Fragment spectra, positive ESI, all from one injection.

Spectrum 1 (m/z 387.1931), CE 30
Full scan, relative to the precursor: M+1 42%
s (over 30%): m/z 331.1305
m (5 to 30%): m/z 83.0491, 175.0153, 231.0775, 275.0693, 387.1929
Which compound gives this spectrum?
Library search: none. Tentative formulas, best first: C19H32O6P+ 0.72; C24H28NaO3+ 0.09. Assuming C19H32O6P+: main product ions: 331.1305 C15H24O6P+, 231.0775 C10H16O4P+, 175.0153 C6H8O4P+, 83.0491 C5H7O+. Mass differences fit C4H8 to 331.1305. Elutes at 74 s.

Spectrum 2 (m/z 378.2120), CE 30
s (over 30%): m/z 97.0648 [C6H9O+], 99.0441 [C5H7O2+], 101.0595 [C5H9O2+], 123.0805 [C8H11O+]
Identity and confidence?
Best ion formula, uncertain: C17H32NO8+. Elutes at 74 s.

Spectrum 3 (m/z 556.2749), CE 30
s (over 30%): m/z 225.1121 [C12H17O4+]
m (5 to 30%): m/z 81.0699 [C6H9+], 83.0851 [C6H11+], 89.0590 [C4H9O2+], 104.8473, 153.0897, 225.1378, 226.1150, 269.2348, 395.2053 [C21H31O7+], 467.2290 [C27H33NO6+•]
Identity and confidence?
Likely formula C27H38O11 ([M+NH4]+, ion C27H42NO11+). Likely class: Carboxylic acids and derivatives. Elutes at 74 s.
Ranked candidates for C27H38O11 [M+NH4]+: C=CC(=O)OCC(CC)(COCCC(=O)OCC(CC)(COC(=O)C=C)COC(=O)C=C)COC(=O)C=C: 0.46; C=CC(=O)OCCC(=O)OCC(CC)(COCC(CC)(COC(=O)C=C)COC(=O)C=C)COC(=O)C=C (in silico): 0.04; other: 0.50

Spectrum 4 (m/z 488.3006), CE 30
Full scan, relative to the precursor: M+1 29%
s (over 30%): m/z 74.0963 [C4H12N+], 119.0852 [C9H11+]
m (5 to 30%): m/z 71.9745, 75.0996, 76.0757 [C3H10NO+], 88.1121 [C5H14N+], 184.0727 [C9H12O4+•], 289.9156, 365.4147
Identity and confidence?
Best ion formula, uncertain: C28H42NO6+. This scan alone may not settle the call. Elutes at 75 s.

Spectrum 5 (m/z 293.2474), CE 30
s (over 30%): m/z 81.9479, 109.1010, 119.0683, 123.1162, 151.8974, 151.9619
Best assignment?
Best ion formula, uncertain: C19H33O2+. Much of the strong signal is not assigned to this ion. Elutes at 75 s.

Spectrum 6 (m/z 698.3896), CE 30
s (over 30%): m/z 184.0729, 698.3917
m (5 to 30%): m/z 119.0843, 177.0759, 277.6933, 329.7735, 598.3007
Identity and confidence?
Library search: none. Tentative formulas, best first: C39H56NO10+ 0.31. Elutes at 75 s.

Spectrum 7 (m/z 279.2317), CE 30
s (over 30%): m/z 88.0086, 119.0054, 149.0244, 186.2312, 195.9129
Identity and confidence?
Ion formula C18H31O2+; adduct and structure open. This scan alone may not settle the call. Much of the strong signal is not assigned to this ion. The spectrum may be mixed. Elutes at 75 s.

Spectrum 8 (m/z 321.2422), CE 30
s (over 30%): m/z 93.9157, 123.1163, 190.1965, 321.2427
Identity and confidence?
Ion formula C20H33O3+; adduct and structure open. This scan alone may not settle the call. Much of the strong signal is not assigned to this ion. Elutes at 75 s.

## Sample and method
MS platform: Thermo Orbitrap ID-X Tribrid
This injection: run type: pooled QC; method: positive mode lipidomics, C18; material: Worms; chromatography: Reversed phase; Thermo Accucore Vanquish C18+ UHPLC (100 x 2.1mm, 1.5um)
Title: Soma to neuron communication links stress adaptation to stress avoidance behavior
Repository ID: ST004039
